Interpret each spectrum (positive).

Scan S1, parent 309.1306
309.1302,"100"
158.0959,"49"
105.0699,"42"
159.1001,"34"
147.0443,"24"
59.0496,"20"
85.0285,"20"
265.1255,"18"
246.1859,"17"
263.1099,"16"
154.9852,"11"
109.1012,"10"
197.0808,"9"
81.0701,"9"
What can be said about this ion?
Best ion formula, uncertain: C14H22NaO6+. This spectrum alone may not be enough to confirm it. Retention 5.2 min.

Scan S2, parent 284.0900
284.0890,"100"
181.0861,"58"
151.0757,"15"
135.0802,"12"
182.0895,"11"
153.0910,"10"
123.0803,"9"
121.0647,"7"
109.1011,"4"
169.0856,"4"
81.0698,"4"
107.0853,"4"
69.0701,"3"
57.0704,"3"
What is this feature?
Small ions: 109.1011 C8H13+, 107.0853 C8H11+, 81.0698 C6H9+, 69.0701 C5H9+, 57.0704 C4H9+. Ranked ion formulas (unconfirmed): C16H14NO4+ (80% of fragment height). Retention 5.2 min.

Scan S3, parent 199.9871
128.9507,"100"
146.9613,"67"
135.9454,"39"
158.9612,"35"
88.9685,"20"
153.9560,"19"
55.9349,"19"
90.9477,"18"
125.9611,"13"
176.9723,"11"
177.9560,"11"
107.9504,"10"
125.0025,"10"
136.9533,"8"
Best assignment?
Likely inorganic or metal-containing ion. Retention 5.2 min.

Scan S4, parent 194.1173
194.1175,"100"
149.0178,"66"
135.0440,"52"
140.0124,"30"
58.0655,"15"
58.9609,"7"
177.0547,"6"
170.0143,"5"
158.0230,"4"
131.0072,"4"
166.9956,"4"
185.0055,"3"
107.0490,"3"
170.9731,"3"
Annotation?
Losses from the precursor: C3H9N to 135.0440. Fragments: 135.0440 C8H7O2+, 107.0490 C7H7O+, 58.0655 C3H8N+. C11H16NO2+; most likely C11H15NO2 as [M+H]+. No structure assigned. Retention 5.2 min.

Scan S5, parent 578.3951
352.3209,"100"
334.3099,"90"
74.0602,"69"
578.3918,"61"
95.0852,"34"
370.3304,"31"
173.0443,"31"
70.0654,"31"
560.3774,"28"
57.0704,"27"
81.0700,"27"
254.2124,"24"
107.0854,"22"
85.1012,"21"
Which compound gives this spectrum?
Small ions: 95.0852 C7H11+, 81.0700 C6H9+, 74.0602 C3H8NO+, 70.0654 C4H8N+, 57.0704 C4H9+. Commonly read as 70.0654 (proline immonium), though other structures fit. Ranked ion formulas (unconfirmed): C33H57NO5P+ (91% of fragment height). Retention 5.2 min.

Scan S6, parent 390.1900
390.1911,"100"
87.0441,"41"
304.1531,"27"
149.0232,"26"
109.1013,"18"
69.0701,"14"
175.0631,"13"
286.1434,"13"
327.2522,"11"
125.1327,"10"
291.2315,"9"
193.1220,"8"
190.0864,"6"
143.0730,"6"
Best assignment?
Ranked ion formulas (unconfirmed): C21H28NO6+ (90% of fragment height). Under C21H28NO6+: main product ions: 304.1531 C17H22NO4+, 149.0232 C8H5O3+, 87.0441 C4H7O2+. Retention 5.2 min.

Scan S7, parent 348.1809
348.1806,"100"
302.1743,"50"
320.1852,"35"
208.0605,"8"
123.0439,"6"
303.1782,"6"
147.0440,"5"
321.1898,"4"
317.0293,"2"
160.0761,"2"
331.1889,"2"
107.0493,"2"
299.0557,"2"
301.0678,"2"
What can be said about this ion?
Losses from the precursor: CO to 320.1852, CH2O2 to 302.1743. Fragment formulas: 320.1852 C18H26NO4+, 302.1743 C18H24NO3+, 208.0605 C10H10NO4+, 123.0439 C7H7O2+. Best ion formula, uncertain: C19H26NO5+. Retention 5.3 min.

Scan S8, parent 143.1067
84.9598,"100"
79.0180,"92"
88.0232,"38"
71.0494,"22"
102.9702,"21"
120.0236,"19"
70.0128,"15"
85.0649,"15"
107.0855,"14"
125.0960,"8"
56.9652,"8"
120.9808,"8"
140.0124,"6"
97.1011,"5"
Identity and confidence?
Losses from the precursor: 2 H2O to 107.0855. Main product ions: 85.0649 C5H9O+, 71.0494 C4H7O+. C8H15O2+; most likely C8H14O2 as [M+H]+. No structure assigned. Some main peaks are unassigned, so the spectrum may be mixed. Retention 5.3 min.

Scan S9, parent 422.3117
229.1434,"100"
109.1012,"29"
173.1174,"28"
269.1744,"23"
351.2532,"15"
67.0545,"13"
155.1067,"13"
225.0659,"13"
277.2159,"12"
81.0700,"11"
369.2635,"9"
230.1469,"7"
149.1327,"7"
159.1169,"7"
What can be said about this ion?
Fragment formulas: 351.2532 C21H35O4+, 229.1434 C12H21O4+, 173.1174 C9H17O3+, 155.1067 C9H15O2+, 109.1012 C8H13+, 67.0545 C5H7+. A weak lead: MG 18:1;O3, C21H40O7, [M+NH4]+. Retention 5.3 min.

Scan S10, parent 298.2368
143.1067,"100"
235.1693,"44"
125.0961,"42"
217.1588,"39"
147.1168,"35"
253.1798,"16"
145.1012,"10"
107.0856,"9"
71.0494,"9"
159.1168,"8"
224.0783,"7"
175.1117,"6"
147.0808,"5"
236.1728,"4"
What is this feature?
Losses from the precursor: C2H7N to 253.1798. Peaks explained: 235.1693 C15H23O2+, 217.1588 C15H21O+, 143.1067 C8H15O2+, 125.0961 C8H13O+. Best ion formula, uncertain: C17H32NO3+. Retention 5.3 min.

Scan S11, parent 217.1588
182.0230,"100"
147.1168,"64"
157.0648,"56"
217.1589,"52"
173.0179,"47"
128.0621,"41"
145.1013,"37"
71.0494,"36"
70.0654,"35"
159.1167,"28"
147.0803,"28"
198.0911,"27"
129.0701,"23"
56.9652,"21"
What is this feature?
Small ions: 159.1167 C12H15+, 147.1168 C11H15+, 145.1013 C11H13+, 129.0701 C10H9+, 71.0494 C4H7O+. Retention 5.4 min.

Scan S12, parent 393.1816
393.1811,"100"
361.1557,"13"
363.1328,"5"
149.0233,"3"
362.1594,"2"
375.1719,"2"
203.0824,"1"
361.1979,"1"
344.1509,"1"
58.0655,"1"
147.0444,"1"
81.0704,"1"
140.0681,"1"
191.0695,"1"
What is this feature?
Losses from the precursor: H2O to 375.1719, CH4O to 361.1557. Ranked ion formulas (unconfirmed): C23H25N2O4+ (80% of fragment height). The first would be C23H24N2O4 as [M+H]+. Under C23H25N2O4+: main product ions: 363.1328 C21H19N2O4+, 361.1557 C22H21N2O3+, 149.0233 C8H5O3+. Retention 5.4 min.

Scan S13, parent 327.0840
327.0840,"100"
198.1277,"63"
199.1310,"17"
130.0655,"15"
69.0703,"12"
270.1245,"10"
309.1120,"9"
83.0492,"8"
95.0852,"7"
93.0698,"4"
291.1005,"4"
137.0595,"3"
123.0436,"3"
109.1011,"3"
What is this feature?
Small ions: 130.0655 C9H8N+, 95.0852 C7H11+, 93.0698 C7H9+, 83.0492 C5H7O+, 69.0703 C5H9+. Commonly read as 130.0655 (indole methylene), though other structures fit. Retention 5.4 min.

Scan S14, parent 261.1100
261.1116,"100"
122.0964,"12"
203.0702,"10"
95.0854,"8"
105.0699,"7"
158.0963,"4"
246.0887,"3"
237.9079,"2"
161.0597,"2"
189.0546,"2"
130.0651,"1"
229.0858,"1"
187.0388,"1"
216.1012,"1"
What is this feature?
Likely inorganic or metal-containing ion. This scan alone may not settle the call. Retention 5.4 min.

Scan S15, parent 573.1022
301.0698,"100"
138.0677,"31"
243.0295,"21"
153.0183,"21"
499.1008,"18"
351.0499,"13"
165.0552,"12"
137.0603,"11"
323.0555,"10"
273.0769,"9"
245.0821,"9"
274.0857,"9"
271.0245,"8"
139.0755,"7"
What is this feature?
Losses from the precursor: C2H2O3 to 499.1008. Peaks explained: 301.0698 C16H13O6+, 243.0295 C13H7O5+, 153.0183 C7H5O4+. Best ion formula, uncertain: C30H21O12+. Retention 5.5 min.

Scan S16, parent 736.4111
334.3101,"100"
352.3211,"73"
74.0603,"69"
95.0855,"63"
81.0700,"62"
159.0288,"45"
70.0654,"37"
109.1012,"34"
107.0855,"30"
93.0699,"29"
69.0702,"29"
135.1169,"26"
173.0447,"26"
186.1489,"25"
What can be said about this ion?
Fragments: 352.3211 C22H42NO2+, 334.3101 C22H40NO+, 95.0855 C7H11+, 74.0603 C3H8NO+. Best ion formula, uncertain: C35H62NO15+. Retention 5.5 min.

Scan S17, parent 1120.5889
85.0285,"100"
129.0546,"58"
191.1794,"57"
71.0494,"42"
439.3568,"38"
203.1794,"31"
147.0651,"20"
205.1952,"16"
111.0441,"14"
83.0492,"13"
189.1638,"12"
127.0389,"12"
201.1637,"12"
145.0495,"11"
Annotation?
Peaks explained: 191.1794 C14H23+, 129.0546 C6H9O3+, 85.0285 C4H5O2+. Tentatively CC1OC(OC2C(CO)OC(OC(=O)C34CCC(C)(C)CC3C3=CCC5C6(C)CCC(OC7OC(C(=O)O)C(O)C(O)C7OC7OC(CO)C(O)C(O)C7O)C(C)(C)C6CCC5(C)C3(C)CC4)C(O)C2O)C(O)C(O)C1O or a related isomer (C54H86O23, [M+NH4]+). Class: Prenol lipids. Retention 5.5 min.
Ranked candidates for C54H86O23 [M+NH4]+: Cyaonoside A, CC1OC(OC2C(O)C(C(=O)O)OC(OC3CCC4(C)C(CCC5(C)C4CC=C4C6CC(C)(C)CCC6(C(=O)OC6OC(CO)C(O)C(O)C6O)CCC45C)C3(C)C)C2OC2OC(CO)C(O)C(O)C2O)C(O)C(O)C1O, p=0.21; CC1OC(OC2C(OC3C(OC4CCC5(C)C(CCC6(C)C5CC=C5C7CC(C)(C)CCC7(C(=O)OC7OC(CO)C(O)C(O)C7O)CCC56C)C4(C)C)OC(C(=O)O)C(O)C3O)OC(CO)C(O)C2O)C(O)C(O)C1O, p=0.19; CC1OC(OC2C(O)C(CO)OC(OC3C(OC4CCC5(C)C(CCC6(C)C5CC=C5C7CC(C)(C)CCC7(C(=O)OC7OC(CO)C(O)C(O)C7O)CCC56C)C4(C)C)OC(C(=O)O)C(O)C3O)C2O)C(O)C(O)C1O, p=0.09; CC1OC(OC2C(CO)OC(OC(=O)C34CCC(C)(C)CC3C3=CCC5C6(C)CCC(OC7OC(C(=O)O)C(O)C(O)C7OC7OC(CO)C(O)C(O)C7O)C(C)(C)C6CCC5(C)C3(C)CC4)C(O)C2O)C(O)C(O)C1O, p=0.06; other, p=0.45

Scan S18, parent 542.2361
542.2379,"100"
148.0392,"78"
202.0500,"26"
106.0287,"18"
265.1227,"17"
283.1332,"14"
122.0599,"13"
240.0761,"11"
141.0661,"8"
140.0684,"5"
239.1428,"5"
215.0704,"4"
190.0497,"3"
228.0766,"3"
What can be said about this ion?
Fragment formulas: 202.0500 C11H8NO3+, 148.0392 C8H6NO2+. Tentatively 11-deacetyl pyripyropene A, CC(=O)OC1CCC2(C)C(CC(OC(C)=O)C3(C)Oc4cc(-c5cccnc5)oc(=O)c4C(O)C23)C1(C)CO or a related isomer (C29H35NO9, [M+H]+). Class: Steroids and steroid derivatives. Retention 5.5 min.
Ranked candidates for C29H35NO9 [M+H]+: 7-deacetylpyripyropene A, CC(=O)OCC1(C)C(OC(C)=O)CCC2(C)C1CC(O)C1(C)Oc3cc(-c4cccnc4)oc(=O)c3C(O)C21, p=0.27; 1-deacetylpyripyropene A, CC(=O)OCC1(C)C(O)CCC2(C)C1CC(OC(C)=O)C1(C)Oc3cc(-c4cccnc4)oc(=O)c3C(O)C21, p=0.15; 11-deacetyl pyripyropene A, CC(=O)OC1CCC2(C)C(CC(OC(C)=O)C3(C)Oc4cc(-c5cccnc5)oc(=O)c4C(O)C23)C1(C)CO, p=0.05; other, p=0.53

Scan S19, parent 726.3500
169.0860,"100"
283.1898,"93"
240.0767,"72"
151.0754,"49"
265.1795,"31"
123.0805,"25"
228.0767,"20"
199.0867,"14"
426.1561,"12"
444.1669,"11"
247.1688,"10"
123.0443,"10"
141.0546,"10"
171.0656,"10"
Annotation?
Small ions: 123.0443 C7H7O2+. Retention 5.5 min.

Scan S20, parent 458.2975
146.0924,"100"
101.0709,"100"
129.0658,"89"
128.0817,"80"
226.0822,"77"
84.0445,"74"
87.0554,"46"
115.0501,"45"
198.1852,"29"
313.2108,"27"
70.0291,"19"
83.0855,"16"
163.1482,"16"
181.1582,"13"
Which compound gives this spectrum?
Small ions: 146.0924 C5H12N3O2+, 129.0658 C5H9N2O2+, 128.0817 C5H10N3O+, 101.0709 C4H9N2O+, 84.0445 C4H6NO+. Commonly read as 84.0445 (glutamate or glutamine fragment), though other structures fit. Ranked ion formulas (unconfirmed): C21H40N5O6+ (97% of fragment height). Retention 5.5 min.

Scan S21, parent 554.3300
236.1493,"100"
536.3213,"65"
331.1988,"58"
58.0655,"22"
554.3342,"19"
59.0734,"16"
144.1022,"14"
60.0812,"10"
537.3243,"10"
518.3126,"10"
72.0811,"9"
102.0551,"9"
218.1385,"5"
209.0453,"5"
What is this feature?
Losses from the precursor: H2O to 536.3213. Ranked ion formulas (unconfirmed): C29H48NO9+ (90% of fragment height); C27H49NNaO9+ (96% of fragment height). Under C29H48NO9+: fragments: 536.3213 C29H46NO8+, 236.1493 C10H22NO5+. Retention 5.5 min.

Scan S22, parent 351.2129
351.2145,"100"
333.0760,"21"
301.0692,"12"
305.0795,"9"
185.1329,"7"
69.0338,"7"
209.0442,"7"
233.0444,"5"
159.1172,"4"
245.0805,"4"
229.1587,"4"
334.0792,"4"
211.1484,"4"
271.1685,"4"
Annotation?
Small ions: 159.1172 C12H15+, 69.0338 C4H5O+. Retention 5.6 min.

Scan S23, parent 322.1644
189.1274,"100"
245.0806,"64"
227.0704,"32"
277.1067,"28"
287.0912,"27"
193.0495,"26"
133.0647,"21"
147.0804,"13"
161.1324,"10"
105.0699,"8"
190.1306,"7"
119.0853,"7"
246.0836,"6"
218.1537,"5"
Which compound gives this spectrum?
Losses from the precursor: C2H7N to 277.1067. Fragments: 245.0806 C14H13O4+, 227.0704 C14H11O3+, 189.1274 C13H17O+. Best ion formula, uncertain: C17H24NO5+. Retention 5.6 min.

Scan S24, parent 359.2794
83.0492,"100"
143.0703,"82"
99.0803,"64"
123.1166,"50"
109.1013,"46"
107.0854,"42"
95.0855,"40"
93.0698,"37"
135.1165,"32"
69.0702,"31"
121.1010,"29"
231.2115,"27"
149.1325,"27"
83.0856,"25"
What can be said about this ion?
Assigned ions: 143.0703 C7H11O3+, 123.1166 C9H15+, 99.0803 C6H11O+, 83.0492 C5H7O+. C20H39O5+; most likely C20H38O5 as [M+H]+. No structure assigned. Retention 5.6 min.

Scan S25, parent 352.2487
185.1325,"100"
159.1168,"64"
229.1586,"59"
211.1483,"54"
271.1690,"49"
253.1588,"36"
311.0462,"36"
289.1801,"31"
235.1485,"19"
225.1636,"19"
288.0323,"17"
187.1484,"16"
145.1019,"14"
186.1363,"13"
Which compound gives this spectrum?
Fragments: 271.1690 C18H23O2+, 185.1325 C14H17+, 159.1168 C12H15+. Best ion formula, uncertain: C20H34NO4+. Retention 5.6 min.
Ranked candidates for C20H30O4 [M+NH4]+: CCOC1CCC=C2C=CC(C)C(CCC3CC(O)CC(=O)O3)C21 (in silico), p=0.15; other, p=0.85

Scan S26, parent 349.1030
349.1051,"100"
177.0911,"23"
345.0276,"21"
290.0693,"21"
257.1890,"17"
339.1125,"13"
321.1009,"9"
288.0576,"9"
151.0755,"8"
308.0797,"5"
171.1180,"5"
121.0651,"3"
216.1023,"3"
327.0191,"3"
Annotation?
Small ions: 121.0651 C8H9O+. Retention 5.6 min.

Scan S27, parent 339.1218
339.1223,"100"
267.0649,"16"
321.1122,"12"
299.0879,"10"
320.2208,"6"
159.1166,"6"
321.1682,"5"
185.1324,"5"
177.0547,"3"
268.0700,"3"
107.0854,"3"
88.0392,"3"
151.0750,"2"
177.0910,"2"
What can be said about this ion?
Losses from the precursor: H2O to 321.1122. Main product ions: 321.1122 C20H17O4+, 267.0649 C16H11O4+, 177.0547 C10H9O3+, 159.1166 C12H15+. Best ion formula, uncertain: C20H19O5+. Retention 5.7 min.
Ranked candidates for C20H18O5 [M+H]+: CC1(C)Oc2ccc(-c3coc4cc(O)ccc4c3=O)cc2CC1O, p=0.10; CC1(C)Oc2c(c(O)cc3occ(-c4ccccc4)c(=O)c23)CC1O, p=0.03; other, p=0.87

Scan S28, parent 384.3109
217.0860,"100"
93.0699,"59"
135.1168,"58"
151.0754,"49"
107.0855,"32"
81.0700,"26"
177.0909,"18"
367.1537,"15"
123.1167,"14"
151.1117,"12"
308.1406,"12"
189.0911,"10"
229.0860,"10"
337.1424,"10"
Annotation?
Best ion formula, uncertain: C22H42NO4+. This scan alone may not settle the call. Retention 5.7 min.

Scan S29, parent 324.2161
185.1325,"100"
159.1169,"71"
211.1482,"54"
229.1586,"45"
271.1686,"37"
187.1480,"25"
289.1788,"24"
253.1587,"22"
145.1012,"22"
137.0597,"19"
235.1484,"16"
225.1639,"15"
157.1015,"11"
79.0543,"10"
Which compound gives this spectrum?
Losses from the precursor: H2O + NH3 to 289.1788. Peaks explained: 271.1686 C18H23O2+, 229.1586 C16H21O+, 211.1482 C16H19+, 159.1169 C12H15+. Ion formula C18H30NO4+; adduct and structure open. Retention 5.7 min.

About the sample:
Instrument: Q-Exactive plus
Dose: concentration level 1
Run type: standard
Material: NIH standard mixture
Method: MS1 resolution 17K, TOP8
Title: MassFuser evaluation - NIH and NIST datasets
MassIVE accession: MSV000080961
